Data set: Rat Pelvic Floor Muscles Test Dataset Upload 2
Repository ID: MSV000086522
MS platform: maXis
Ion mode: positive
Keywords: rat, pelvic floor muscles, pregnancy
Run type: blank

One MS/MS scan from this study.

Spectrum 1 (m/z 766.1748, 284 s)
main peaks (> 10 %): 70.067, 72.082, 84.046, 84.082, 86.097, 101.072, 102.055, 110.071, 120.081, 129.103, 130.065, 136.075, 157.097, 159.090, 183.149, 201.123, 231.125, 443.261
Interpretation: Small ions: 136.075 C8H10NO+, 129.103 C6H13N2O+, 120.081 C8H10N+, 110.071 C5H8N3+, 102.055 C4H8NO2+. No formula scored well. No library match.
